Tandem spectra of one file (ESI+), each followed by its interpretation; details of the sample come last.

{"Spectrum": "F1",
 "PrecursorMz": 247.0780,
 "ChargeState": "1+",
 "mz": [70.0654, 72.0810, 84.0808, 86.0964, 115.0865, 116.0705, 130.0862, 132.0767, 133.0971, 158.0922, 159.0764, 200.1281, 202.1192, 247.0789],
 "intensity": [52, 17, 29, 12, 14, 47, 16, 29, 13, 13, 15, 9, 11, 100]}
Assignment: No formula scored well. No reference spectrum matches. Eluted at 20 s.

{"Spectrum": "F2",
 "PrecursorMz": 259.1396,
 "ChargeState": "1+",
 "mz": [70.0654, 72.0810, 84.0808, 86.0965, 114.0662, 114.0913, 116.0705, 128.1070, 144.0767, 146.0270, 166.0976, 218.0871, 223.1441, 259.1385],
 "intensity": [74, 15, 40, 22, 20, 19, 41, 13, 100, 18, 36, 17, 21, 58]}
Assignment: Ion formula probably C10H19N4O4+. Likely class: Carboxylic acids and derivatives. Eluted at 23 s.
Fragment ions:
- 70.0654 C4H8N+ (loss of C6H11N3O4)
- 72.0810 C4H10N+ (loss of C6H9N3O4)
- 84.0808 C5H10N+ (loss of C5H9N3O4)
- 86.0965 C5H12N+ (loss of C5H7N3O4)
- 114.0662 C4H8N3O+ (loss of C6H11NO3)
- 114.0913 C6H12NO+ (loss of C4H7N3O3)
- 116.0705 C5H10NO2+ (loss of C5H9N3O2)
- 128.1070 C7H14NO+ (loss of C3H5N3O3)
- 144.0767 C5H10N3O2+ (loss of C5H9NO2)
- 166.0976 C8H12N3O+ (loss of C2H7NO3)
- 259.1385 C10H19N4O4+ (precursor)

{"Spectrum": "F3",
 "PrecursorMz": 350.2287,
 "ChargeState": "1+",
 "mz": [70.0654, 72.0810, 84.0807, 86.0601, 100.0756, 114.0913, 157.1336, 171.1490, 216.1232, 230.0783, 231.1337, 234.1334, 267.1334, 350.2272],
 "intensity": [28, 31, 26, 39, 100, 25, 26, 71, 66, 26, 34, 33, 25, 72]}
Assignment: Likely formula C15H31N3O6 ([M+H]+, ion C15H32N3O6+). Eluted at 29 s.
Fragment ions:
- 70.0654 C4H8N+
- 72.0810 C4H10N+
- 84.0807 C5H10N+
- 86.0601 C4H8NO+
- 100.0756 C5H10NO+
- 114.0913 C6H12NO+
- 157.1336 C8H17N2O+ (loss of C7H15NO5)
- 171.1490 C9H19N2O+ (loss of C6H13NO5)
- 216.1232 C10H18NO4+ (loss of C5H14N2O2)
- 231.1337 C10H19N2O4+ (loss of C5H13NO2)
- 234.1334 C10H20NO5+ (loss of C5H12N2O)
- 350.2272 C15H32N3O6+ (precursor)

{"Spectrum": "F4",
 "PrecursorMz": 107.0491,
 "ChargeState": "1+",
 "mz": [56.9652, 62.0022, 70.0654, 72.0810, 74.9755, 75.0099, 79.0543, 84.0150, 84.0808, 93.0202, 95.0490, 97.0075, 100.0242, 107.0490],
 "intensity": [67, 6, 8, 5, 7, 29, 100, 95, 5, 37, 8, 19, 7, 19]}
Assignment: The ion is C7H7O+. Much of the strong signal is not assigned to this ion. Eluted at 29 s.

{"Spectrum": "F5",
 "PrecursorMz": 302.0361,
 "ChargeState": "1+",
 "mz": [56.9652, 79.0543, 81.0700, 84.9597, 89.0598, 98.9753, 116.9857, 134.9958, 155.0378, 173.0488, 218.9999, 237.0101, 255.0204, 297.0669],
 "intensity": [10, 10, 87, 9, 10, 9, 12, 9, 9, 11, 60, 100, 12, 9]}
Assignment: Small ions: 89.0598 C4H9O2+, 81.0700 C6H9+, 79.0543 C6H7+. No formula scored well. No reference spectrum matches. Eluted at 114 s.

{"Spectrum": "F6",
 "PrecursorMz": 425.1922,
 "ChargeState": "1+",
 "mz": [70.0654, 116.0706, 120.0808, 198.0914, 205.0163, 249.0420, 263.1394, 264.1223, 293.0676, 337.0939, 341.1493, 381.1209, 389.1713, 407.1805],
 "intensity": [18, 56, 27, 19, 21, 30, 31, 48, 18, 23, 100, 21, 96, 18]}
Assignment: Likely formula C20H28N2O8 ([M+H]+, ion C20H29N2O8+). Likely class: Carboxylic acids and derivatives. Eluted at 140 s.
Fragment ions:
- 70.0654 C4H8N+
- 116.0706 C5H10NO2+
- 120.0808 C8H10N+
- 198.0914 C13H12NO+
- 263.1394 C14H19N2O3+ (loss of C6H10O5)
- 264.1223 C14H18NO4+ (loss of C6H11NO4)
- 293.0676 C17H11NO4+•
- 341.1493 C19H21N2O4+ (loss of CH8O4)
- 389.1713 C20H25N2O6+ (loss of 2 H2O)
- 407.1805 C20H27N2O7+ (loss of H2O)
Possible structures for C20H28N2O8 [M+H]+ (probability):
- O=C(CNC(Cc1ccccc1)C(=O)N1CCCC1C(=O)O)C(O)C(O)C(O)CO (in silico) 0.13
- O=C(O)C1CCCN1C(=O)C(Cc1ccccc1)NCC1(O)OC(CO)C(O)C1O (in silico) 0.04
- other 0.83

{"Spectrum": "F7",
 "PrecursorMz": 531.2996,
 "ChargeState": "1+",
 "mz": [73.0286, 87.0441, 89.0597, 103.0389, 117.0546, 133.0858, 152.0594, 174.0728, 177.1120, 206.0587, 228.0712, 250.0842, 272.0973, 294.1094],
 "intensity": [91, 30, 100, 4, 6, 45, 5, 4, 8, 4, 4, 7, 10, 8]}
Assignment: Likely formula C23H46O13 ([M+H]+, ion C23H47O13+). Eluted at 188 s.
Fragment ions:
- 73.0286 C3H5O2+
- 87.0441 C4H7O2+
- 89.0597 C4H9O2+
- 103.0389 C4H7O3+
- 117.0546 C5H9O3+
- 177.1120 C8H17O4+
Possible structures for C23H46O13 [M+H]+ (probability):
- O=C(O)CCOCCOCCOCCOCCOCCOCCOCCOCCOCCOCCO 0.07
- COC(=O)COCCOCCOCCOCCOCCOCCOCCOCCOCCOCCO 0.05
- other 0.88

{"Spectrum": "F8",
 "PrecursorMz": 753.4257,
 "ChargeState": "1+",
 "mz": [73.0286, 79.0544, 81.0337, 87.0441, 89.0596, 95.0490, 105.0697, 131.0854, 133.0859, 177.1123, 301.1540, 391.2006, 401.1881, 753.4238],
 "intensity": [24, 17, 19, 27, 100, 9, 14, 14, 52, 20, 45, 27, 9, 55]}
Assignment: Likely formula C34H66O16 ([M+Na]+, ion C34H66NaO16+). This ion alone may not settle the call. Eluted at 266 s.
Fragment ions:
- 73.0286 C3H5O2+
- 79.0544 C6H7+
- 81.0337 C5H5O+
- 87.0441 C4H7O2+
- 89.0596 C4H9O2+
- 95.0490 C6H7O+
- 105.0697 C8H9+
- 131.0854 C10H11+
- 177.1123 C8H17O4+
- 753.4238 C34H66NaO16+ (precursor)

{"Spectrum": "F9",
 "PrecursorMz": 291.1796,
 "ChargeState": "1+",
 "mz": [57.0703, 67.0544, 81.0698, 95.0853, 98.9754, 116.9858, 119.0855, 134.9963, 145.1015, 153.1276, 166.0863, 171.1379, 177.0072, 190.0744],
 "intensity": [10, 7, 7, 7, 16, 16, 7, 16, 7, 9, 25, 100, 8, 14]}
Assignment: Ion formula probably C14H27O6+. This ion alone may not settle the call. Eluted at 305 s.
Fragment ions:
- 57.0703 C4H9+
- 67.0544 C5H7+
- 81.0698 C6H9+
- 95.0853 C7H11+ (loss of C7H16O6)
- 119.0855 C9H11+ (loss of C5H16O6)
- 145.1015 C11H13+ (loss of C3H14O6)
- 153.1276 C10H17O+ (loss of C4H10O5)
- 171.1379 C10H19O2+ (loss of C4H8O4)

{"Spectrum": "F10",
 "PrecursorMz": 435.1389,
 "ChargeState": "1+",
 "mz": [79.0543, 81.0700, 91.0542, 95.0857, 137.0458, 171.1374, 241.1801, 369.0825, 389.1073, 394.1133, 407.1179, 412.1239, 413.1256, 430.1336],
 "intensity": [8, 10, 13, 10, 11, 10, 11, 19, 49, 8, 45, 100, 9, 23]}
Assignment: Small ions: 95.0857 C7H11+, 91.0542 C7H7+, 81.0700 C6H9+, 79.0543 C6H7+. No formula scored well. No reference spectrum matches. Eluted at 310 s.

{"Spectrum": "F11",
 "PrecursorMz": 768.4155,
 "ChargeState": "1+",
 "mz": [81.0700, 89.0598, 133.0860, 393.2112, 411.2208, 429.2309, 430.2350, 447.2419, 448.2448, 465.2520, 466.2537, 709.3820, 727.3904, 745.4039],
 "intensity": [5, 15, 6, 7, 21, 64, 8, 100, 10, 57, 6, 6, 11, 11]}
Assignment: Small ions: 89.0598 C4H9O2+, 81.0700 C6H9+. No formula scored well. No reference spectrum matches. Eluted at 313 s.

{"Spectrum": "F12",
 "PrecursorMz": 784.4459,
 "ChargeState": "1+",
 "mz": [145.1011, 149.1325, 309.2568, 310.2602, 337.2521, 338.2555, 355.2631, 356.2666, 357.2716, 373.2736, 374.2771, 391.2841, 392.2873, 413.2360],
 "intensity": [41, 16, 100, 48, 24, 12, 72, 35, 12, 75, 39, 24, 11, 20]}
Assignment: Small ions: 149.1325 C11H17+, 145.1011 C11H13+. No formula scored well. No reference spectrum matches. Eluted at 321 s.

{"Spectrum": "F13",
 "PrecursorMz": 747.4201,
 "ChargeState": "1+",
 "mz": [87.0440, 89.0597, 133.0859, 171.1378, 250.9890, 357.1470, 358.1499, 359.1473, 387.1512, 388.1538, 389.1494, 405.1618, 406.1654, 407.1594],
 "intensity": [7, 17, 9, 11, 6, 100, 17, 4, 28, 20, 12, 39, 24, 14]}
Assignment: Small ions: 89.0597 C4H9O2+, 87.0440 C4H7O2+. No formula scored well. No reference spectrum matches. Eluted at 323 s.

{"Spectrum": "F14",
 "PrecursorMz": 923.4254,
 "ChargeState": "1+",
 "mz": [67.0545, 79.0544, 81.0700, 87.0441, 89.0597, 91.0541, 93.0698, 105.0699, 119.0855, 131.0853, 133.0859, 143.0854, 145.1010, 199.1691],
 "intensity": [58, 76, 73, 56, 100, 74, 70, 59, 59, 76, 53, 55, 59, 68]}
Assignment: Small ions: 145.1010 C11H13+, 143.0854 C11H11+, 131.0853 C10H11+, 119.0855 C9H11+, 105.0699 C8H9+, 93.0698 C7H9+, 91.0541 C7H7+, 89.0597 C4H9O2+, 87.0441 C4H7O2+, 81.0700 C6H9+, 79.0544 C6H7+, 67.0545 C5H7+. No formula scored well. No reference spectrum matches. Eluted at 375 s.

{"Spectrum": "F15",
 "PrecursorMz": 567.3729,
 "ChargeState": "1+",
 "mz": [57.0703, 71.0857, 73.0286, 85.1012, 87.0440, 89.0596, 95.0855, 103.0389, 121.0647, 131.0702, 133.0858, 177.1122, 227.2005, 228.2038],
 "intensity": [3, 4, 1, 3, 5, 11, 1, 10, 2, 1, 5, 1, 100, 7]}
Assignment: [M+H]+ of C28H54O11; a weak lead is CCCCCCCCCCCC(=O)OCCOCCOCCOCCOCCOCCOCCOCC(=O)O or something close to it. Eluted at 396 s.
Fragment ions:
- 87.0440 C4H7O2+
- 89.0596 C4H9O2+
- 103.0389 C4H7O3+
- 227.2005 C14H27O2+
Possible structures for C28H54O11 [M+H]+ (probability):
- CCCCCCCCCCCC(=O)OCCOCCOCCOCCOCCOCCOCCOCC(=O)O 0.66
- other 0.34

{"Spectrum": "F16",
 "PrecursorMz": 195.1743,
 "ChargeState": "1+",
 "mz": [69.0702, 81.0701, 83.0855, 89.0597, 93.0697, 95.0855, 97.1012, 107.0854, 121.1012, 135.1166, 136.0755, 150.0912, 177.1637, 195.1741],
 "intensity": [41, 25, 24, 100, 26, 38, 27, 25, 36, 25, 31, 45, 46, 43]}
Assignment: The ion is C13H23O+. Eluted at 412 s.
Fragment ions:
- 69.0702 C5H9+ (loss of C8H14O)
- 81.0701 C6H9+ (loss of C7H14O)
- 83.0855 C6H11+ (loss of C7H12O)
- 93.0697 C7H9+ (loss of C6H14O)
- 95.0855 C7H11+ (loss of C6H12O)
- 97.1012 C7H13+ (loss of C6H10O)
- 107.0854 C8H11+ (loss of C5H12O)
- 121.1012 C9H13+ (loss of C4H10O)
- 135.1166 C10H15+ (loss of C3H8O)
- 177.1637 C13H21+ (loss of H2O)
- 195.1741 C13H23O+ (precursor)

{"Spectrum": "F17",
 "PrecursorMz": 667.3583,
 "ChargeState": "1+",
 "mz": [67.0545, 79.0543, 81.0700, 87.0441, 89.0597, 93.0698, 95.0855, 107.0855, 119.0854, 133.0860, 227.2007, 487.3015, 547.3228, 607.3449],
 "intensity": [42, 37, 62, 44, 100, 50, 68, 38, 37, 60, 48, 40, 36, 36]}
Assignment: Small ions: 119.0854 C9H11+, 107.0855 C8H11+, 95.0855 C7H11+, 93.0698 C7H9+, 89.0597 C4H9O2+, 87.0441 C4H7O2+, 81.0700 C6H9+, 79.0543 C6H7+, 67.0545 C5H7+. No formula scored well. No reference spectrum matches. Eluted at 427 s.

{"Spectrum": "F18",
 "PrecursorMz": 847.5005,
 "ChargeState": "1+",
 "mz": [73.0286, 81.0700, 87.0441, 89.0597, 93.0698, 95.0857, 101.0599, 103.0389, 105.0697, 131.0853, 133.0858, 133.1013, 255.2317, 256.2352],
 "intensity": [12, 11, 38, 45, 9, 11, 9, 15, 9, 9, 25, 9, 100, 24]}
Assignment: Small ions: 131.0853 C10H11+, 105.0697 C8H9+, 103.0389 C4H7O3+, 101.0599 C5H9O2+, 95.0857 C7H11+, 93.0698 C7H9+, 89.0597 C4H9O2+, 87.0441 C4H7O2+, 81.0700 C6H9+, 73.0286 C3H5O2+. No formula scored well. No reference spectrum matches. Eluted at 431 s.

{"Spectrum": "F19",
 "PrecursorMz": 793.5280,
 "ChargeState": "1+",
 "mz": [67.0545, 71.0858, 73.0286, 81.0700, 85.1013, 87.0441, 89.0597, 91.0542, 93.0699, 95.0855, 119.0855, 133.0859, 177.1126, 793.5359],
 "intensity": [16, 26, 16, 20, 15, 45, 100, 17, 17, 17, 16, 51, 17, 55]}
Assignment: Small ions: 119.0855 C9H11+, 95.0855 C7H11+, 93.0699 C7H9+, 91.0542 C7H7+, 89.0597 C4H9O2+, 87.0441 C4H7O2+, 85.1013 C6H13+, 81.0700 C6H9+, 73.0286 C3H5O2+, 71.0858 C5H11+, 67.0545 C5H7+. No formula scored well. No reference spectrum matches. Eluted at 450 s.

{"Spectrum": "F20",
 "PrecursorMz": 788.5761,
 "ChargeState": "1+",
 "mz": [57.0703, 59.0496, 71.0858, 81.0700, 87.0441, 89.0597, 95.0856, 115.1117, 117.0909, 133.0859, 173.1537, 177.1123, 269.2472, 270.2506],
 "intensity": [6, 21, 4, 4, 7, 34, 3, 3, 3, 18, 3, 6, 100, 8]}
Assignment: Ion formula probably C39H82NO14+. Eluted at 450 s.
Fragment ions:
- 57.0703 C4H9+
- 59.0496 C3H7O+
- 87.0441 C4H7O2+
- 89.0597 C4H9O2+
- 177.1123 C8H17O4+
- 269.2472 C17H33O2+
Possible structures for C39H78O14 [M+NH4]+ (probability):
- CCCCCCCCCCCCCCC(=O)OCCOCCOCCOCCOCCOCCOCCOCCOCCOCCOCCOCCO 0.47
- other 0.53

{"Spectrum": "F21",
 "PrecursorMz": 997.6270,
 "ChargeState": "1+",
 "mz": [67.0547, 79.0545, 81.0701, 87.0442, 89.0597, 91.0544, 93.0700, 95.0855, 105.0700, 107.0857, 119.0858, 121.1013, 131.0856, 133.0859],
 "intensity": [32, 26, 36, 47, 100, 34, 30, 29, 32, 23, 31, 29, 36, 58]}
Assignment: Small ions: 131.0856 C10H11+, 121.1013 C9H13+, 119.0858 C9H11+, 107.0857 C8H11+, 105.0700 C8H9+, 95.0855 C7H11+, 93.0700 C7H9+, 91.0544 C7H7+, 89.0597 C4H9O2+, 87.0442 C4H7O2+, 81.0701 C6H9+, 79.0545 C6H7+, 67.0547 C5H7+. No formula scored well. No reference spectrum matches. Eluted at 464 s.

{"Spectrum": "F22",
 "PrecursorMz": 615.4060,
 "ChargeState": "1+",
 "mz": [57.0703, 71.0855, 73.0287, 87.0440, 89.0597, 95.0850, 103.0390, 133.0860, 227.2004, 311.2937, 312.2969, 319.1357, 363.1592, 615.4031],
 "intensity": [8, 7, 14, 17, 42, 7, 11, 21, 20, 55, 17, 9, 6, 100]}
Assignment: Small ions: 103.0390 C4H7O3+, 95.0850 C7H11+, 89.0597 C4H9O2+, 87.0440 C4H7O2+, 73.0287 C3H5O2+, 71.0855 C5H11+, 57.0703 C4H9+. No formula scored well. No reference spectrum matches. Eluted at 491 s.

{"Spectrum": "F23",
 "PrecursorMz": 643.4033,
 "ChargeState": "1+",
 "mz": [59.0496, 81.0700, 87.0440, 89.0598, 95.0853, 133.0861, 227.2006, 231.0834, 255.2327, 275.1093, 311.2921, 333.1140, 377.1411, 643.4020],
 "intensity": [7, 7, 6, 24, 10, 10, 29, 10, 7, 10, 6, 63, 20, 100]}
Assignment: Small ions: 95.0853 C7H11+, 89.0598 C4H9O2+, 87.0440 C4H7O2+, 81.0700 C6H9+, 59.0496 C3H7O+. No formula scored well. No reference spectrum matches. Eluted at 504 s.

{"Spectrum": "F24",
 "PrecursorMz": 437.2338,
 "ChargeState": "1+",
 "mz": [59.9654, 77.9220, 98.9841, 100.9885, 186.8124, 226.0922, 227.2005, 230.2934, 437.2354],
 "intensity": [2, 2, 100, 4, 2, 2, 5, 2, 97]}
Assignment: [M+Na]+ of C18H38O10; best candidate, uncertain: Nonaethylene glycol, OCCOCCOCCOCCOCCOCCOCCOCCOCCO. This ion alone may not settle the call. Eluted at 550 s.
Fragment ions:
- 227.2005 C14H27O2+
- 437.2354 C18H38NaO10+ (precursor)

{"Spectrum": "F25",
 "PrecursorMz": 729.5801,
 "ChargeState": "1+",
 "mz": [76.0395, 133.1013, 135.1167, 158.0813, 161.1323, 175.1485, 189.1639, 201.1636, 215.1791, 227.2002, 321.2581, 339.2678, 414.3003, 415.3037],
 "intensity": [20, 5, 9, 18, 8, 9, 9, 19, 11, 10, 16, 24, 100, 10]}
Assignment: Likely formula C44H73NO6 ([M+NH4]+, ion C44H77N2O6+). Likely class: Steroids and steroid derivatives. Eluted at 552 s.
Fragment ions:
- 76.0395 C2H6NO2+
- 135.1167 C10H15+
- 158.0813 C7H12NO3+
- 161.1323 C12H17+
- 175.1485 C13H19+
- 189.1639 C14H21+
- 201.1636 C15H21+
- 215.1791 C16H23+
- 227.2002 C14H27O2+
- 321.2581 C24H33+
- 339.2678 C24H35O+
- 414.3003 C26H40NO3+
Possible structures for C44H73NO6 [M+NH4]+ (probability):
- CCCCCC=CCC=CCCCCCCCC(=O)OC1CCC2(C)C(CCC3C2CC(O)C2(C)C(C(C)CCC(=O)NCC(=O)O)CCC32)C1 0.21
- CCCCCC=CCC=CCCCCCCCC(=O)OC1CCC2(C)C(C1)CC(O)C1C2CCC2(C)C(C(C)CCC(=O)NCC(=O)O)CCC12 (in silico) 0.06
- other 0.73

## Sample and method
Organism: Homo sapiens
Mass spectrometer: Q Exactive
Study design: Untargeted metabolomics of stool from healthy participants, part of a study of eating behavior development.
Method: C18 RP-UHPLC, Q Exactive, positive mode
Material: stool
Extract: ethanol-water (9:1)
Clinical group: healthy
Study: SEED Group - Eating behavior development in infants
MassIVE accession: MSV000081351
